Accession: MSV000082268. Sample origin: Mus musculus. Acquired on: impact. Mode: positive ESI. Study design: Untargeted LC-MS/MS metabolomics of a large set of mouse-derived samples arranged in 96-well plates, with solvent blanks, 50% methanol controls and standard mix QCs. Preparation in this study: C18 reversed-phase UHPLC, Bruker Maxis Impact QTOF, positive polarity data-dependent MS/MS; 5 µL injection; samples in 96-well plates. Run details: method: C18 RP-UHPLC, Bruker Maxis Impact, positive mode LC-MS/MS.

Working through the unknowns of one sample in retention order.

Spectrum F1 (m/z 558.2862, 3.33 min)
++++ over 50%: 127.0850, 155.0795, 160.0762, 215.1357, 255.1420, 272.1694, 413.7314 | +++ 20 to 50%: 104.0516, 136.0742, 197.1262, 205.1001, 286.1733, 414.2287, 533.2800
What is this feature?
Unknown.

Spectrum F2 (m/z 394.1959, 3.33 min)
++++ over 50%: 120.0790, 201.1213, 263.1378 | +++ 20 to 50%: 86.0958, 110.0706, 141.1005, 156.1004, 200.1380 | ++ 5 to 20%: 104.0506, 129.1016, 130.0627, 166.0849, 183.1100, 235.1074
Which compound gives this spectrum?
[M+H]+ of C19H27N3O6; a weak lead is Leu-Asp-Phe, CC(C)CC(N)C(=O)NC(CC(=O)O)C(=O)NC(Cc1ccccc1)C(=O)O or something close to it.

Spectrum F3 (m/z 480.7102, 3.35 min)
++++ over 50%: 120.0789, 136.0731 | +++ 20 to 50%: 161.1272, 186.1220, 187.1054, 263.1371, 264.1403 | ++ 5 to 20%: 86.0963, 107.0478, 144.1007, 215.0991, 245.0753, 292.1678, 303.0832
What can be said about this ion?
By mass alone: 86.0963 C5H12N+.

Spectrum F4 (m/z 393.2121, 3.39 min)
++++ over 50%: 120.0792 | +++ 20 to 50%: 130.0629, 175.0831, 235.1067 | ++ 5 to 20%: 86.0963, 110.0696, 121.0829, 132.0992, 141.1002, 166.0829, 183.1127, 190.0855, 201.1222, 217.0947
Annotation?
[M+H]+ of C19H28N4O5; a weak lead is Leu-Asn-Phe, CC(C)CC(N)C(=O)NC(CC(N)=O)C(=O)NC(Cc1ccccc1)C(=O)O or something close to it. Likely class: Polypeptides.

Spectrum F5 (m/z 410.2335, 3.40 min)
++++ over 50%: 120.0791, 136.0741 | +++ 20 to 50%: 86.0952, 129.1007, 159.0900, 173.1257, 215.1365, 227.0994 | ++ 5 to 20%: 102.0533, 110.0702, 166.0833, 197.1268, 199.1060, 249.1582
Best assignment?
By mass alone: 102.0533 C4H8NO2+, 86.0952 C5H12N+.

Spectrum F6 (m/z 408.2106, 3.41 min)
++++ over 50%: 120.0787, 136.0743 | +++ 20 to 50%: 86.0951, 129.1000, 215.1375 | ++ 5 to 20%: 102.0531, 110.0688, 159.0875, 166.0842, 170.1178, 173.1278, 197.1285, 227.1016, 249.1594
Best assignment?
[M+H]+ of C20H29N3O6; a weak lead is Glu-Leu-Phe, CC(C)CC(NC(=O)C(N)CCC(=O)O)C(=O)NC(Cc1ccccc1)C(=O)O or something close to it. Likely class: Polypeptides.
Ranked candidates for C20H29N3O6 [M+H]+: Glu-Leu-Phe, CC(C)CC(NC(=O)C(N)CCC(=O)O)C(=O)NC(Cc1ccccc1)C(=O)O 56% | Glu-Ile-Phe, CCC(C)C(NC(=O)C(N)CCC(=O)O)C(=O)NC(Cc1ccccc1)C(=O)O 9% | none of these 35%

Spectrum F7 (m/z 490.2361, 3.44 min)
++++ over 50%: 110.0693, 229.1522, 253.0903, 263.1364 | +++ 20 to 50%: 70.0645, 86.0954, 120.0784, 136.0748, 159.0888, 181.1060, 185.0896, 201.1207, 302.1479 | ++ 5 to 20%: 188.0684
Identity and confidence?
By mass alone: 86.0954 C5H12N+, 70.0645 C4H8N+.

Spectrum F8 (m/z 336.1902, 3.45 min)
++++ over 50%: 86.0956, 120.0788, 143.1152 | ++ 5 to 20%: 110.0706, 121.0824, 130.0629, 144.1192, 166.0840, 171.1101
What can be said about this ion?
[M+H]+ of C17H25N3O4; a weak lead is Gly-Leu-Phe, CC(C)CC(NC(=O)CN)C(=O)NC(Cc1ccccc1)C(=O)O or something close to it.
Ranked candidates for C17H25N3O4 [M+H]+: Gly-Leu-Phe, CC(C)CC(NC(=O)CN)C(=O)NC(Cc1ccccc1)C(=O)O 19% | Leu-Gly-Phe, CC(C)CC(N)C(=O)NCC(=O)NC(Cc1ccccc1)C(=O)O 6% | Gly-Ile-Phe, CCC(C)C(NC(=O)CN)C(=O)NC(Cc1ccccc1)C(=O)O 6% | Gly-Phe-Leu, CC(C)CC(NC(=O)C(Cc1ccccc1)NC(=O)CN)C(=O)O 3% | none of these 66%

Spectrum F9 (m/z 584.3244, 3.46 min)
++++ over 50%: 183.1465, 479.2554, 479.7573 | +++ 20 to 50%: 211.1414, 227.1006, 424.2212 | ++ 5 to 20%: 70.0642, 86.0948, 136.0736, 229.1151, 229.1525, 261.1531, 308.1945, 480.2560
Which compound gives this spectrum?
By mass alone: 86.0948 C5H12N+, 70.0642 C4H8N+.

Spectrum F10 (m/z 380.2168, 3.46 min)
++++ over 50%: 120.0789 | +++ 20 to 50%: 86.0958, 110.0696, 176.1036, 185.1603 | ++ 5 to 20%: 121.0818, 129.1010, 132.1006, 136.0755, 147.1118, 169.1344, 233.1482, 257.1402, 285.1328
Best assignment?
Ion formula probably C19H30N3O5+.
Ranked candidates for C19H29N3O5 [M+H]+: Phe-Thr-Ile, CCC(C)C(NC(=O)C(NC(=O)C(N)Cc1ccccc1)C(C)O)C(=O)O 15% | Leu-Thr-Phe, CC(C)CC(N)C(=O)NC(C(=O)NC(Cc1ccccc1)C(=O)O)C(C)O 10% | Leu-Phe-Thr, CC(C)CC(N)C(=O)NC(Cc1ccccc1)C(=O)NC(C(=O)O)C(C)O 6% | Phe-Thr-Leu, CC(C)CC(NC(=O)C(NC(=O)C(N)Cc1ccccc1)C(C)O)C(=O)O 5% | none of these 64%

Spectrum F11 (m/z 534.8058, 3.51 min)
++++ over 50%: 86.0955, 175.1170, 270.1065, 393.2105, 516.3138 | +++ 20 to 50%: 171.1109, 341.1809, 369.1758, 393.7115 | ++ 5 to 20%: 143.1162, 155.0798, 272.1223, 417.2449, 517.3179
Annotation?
By mass alone: 86.0955 C5H12N+.

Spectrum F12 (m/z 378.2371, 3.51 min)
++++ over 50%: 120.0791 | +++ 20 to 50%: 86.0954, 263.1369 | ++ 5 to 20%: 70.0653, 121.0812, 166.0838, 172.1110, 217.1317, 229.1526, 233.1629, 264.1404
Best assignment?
C20H32N3O4+; most likely C20H31N3O4 as [M+H]+. No structure assigned.
Ranked candidates for C20H31N3O4 [M+H]+: Phe-Val-Ile, CCC(C)C(NC(=O)C(NC(=O)C(N)Cc1ccccc1)C(C)C)C(=O)O 5% | Phe-Leu-Val, CC(C)CC(NC(=O)C(N)Cc1ccccc1)C(=O)NC(C(=O)O)C(C)C 5% | Phe-Ile-Val, CCC(C)C(NC(=O)C(N)Cc1ccccc1)C(=O)NC(C(=O)O)C(C)C 4% | none of these 86%

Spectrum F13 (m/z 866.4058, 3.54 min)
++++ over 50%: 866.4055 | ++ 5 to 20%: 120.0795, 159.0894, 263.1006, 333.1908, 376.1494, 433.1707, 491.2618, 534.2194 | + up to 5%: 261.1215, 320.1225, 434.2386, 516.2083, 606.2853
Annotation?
Not annotated.

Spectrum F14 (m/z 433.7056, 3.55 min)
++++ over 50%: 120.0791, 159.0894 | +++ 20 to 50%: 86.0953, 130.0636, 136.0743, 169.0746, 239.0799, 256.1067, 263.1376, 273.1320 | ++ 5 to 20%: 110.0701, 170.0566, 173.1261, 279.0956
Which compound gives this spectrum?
By mass alone: 130.0636 C9H8N+, 86.0953 C5H12N+.

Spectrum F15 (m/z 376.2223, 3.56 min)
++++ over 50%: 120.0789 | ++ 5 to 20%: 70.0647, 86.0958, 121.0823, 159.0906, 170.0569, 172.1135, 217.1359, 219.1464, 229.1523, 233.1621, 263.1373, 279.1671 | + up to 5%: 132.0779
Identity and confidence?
Tentative formulas, best first: C20H30N3O4+ (score 0.18, explains 84%). By mass alone: 86.0958 C5H12N+, 70.0647 C4H8N+.

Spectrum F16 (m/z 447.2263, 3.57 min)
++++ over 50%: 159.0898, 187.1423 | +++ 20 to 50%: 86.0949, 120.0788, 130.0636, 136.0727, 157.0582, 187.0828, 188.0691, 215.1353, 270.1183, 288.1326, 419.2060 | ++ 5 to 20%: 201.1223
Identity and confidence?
Ion formula probably C22H31N4O6+. This scan alone may not settle the call.
Ranked candidates for C22H30N4O6 [M+H]+: CC(C)CC(NC(=O)C(CCC(=O)O)NC(=O)C(N)Cc1c[nH]c2ccccc12)C(=O)O 7% | CCC(C)C(NC(=O)C(CCC(=O)O)NC(=O)C(N)Cc1c[nH]c2ccccc12)C(=O)O 4% | none of these 89%

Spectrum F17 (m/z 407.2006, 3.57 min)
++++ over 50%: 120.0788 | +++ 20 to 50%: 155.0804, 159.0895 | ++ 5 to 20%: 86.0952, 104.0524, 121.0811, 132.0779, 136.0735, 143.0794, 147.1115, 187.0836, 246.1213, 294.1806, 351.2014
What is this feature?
By mass alone: 86.0952 C5H12N+.

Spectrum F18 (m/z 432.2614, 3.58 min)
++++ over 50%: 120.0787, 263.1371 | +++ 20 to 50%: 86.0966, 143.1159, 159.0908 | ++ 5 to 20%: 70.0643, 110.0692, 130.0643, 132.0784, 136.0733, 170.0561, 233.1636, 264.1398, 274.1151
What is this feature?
By mass alone: 130.0643 C9H8N+, 86.0966 C5H12N+, 70.0643 C4H8N+.

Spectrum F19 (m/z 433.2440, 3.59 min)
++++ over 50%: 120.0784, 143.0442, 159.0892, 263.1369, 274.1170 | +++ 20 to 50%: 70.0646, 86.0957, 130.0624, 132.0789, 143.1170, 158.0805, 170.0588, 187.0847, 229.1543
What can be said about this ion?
Ion formula probably C22H33N4O5+.

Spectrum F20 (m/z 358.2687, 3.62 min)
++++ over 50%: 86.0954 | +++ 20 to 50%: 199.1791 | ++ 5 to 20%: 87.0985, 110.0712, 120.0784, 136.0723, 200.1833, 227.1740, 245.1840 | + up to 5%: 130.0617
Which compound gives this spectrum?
C18H36N3O4+; most likely C18H35N3O4 as [M+H]+. No structure assigned.
Ranked candidates for C18H35N3O4 [M+H]+: Leu-leu-leu, CC(C)CC(N)C(=O)NC(CC(C)C)C(=O)NC(CC(C)C)C(=O)O 15% | Ile-Ile-Ile, CCC(C)C(N)C(=O)NC(C(=O)NC(C(=O)O)C(C)CC)C(C)CC 4% | none of these 81%

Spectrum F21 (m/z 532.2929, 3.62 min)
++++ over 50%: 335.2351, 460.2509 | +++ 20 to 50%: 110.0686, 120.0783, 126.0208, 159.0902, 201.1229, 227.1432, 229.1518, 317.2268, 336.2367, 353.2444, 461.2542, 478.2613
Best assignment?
C26H46NO8S+; most likely C26H45NO8S as [M+H]+. No structure assigned. Likely class: Steroids and steroid derivatives. This scan alone may not settle the call.

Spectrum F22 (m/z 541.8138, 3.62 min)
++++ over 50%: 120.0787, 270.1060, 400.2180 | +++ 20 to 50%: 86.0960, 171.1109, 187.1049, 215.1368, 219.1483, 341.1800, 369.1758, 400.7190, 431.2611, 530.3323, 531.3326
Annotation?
By mass alone: 86.0960 C5H12N+.

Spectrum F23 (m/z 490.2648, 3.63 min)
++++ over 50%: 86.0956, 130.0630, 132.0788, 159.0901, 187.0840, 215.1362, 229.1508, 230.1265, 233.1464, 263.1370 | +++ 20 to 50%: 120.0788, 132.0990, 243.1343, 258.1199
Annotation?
C24H36N5O6+; most likely C24H35N5O6 as [M+H]+. No structure assigned. This scan alone may not settle the call.

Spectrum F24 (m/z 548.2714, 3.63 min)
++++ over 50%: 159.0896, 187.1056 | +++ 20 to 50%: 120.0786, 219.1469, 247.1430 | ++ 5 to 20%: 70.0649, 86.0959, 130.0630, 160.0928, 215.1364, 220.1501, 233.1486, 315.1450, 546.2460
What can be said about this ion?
C26H38N5O8+; most likely C26H37N5O8 as [M+H]+. No structure assigned. Likely class: Polypeptides.

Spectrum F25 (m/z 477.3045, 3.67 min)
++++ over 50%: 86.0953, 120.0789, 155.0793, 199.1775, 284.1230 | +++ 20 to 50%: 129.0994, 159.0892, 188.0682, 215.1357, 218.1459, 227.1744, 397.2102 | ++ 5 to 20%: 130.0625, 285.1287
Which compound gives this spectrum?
C23H42N4NaO5+; most likely C23H42N4O5 as [M+Na]+. No structure assigned. Likely class: Polypeptides. This ion alone may not settle the call.

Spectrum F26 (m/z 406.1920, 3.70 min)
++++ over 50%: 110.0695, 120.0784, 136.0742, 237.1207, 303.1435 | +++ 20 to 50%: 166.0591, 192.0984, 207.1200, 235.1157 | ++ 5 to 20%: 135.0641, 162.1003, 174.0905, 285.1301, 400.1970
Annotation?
Unassigned.

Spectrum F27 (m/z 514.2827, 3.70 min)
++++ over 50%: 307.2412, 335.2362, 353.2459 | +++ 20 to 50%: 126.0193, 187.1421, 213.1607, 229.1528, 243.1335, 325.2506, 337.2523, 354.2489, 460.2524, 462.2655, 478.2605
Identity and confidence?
[M+H]+ of C26H43NO7S; a weak lead is CC(CCC(=O)NCCS(=O)(=O)O)C1CCC2C3C(O)CC4CC(O)CCC4(C)C3CC(=O)C12C or something close to it. Likely class: Steroids and steroid derivatives.
Ranked candidates for C26H43NO7S [M+H]+: CC(CCC(=O)NCCS(=O)(=O)O)C1CCC2C3C(O)CC4CC(O)CCC4(C)C3CC(=O)C12C 47% | none of these 53%

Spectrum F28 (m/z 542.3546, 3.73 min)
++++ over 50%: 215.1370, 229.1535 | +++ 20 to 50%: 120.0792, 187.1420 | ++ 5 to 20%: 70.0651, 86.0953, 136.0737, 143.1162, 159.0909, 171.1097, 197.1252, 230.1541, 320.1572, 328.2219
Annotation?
C26H48N5O7+; most likely C26H47N5O7 as [M+H]+. No structure assigned.

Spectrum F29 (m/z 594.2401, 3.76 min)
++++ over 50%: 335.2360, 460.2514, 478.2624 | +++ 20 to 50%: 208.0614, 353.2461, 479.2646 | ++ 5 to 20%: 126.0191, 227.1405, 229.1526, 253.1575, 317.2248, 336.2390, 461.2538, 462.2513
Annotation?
C26H44NO10S2+; most likely C26H43NO10S2 as [M+H]+. No structure assigned. Likely class: Steroids and steroid derivatives.
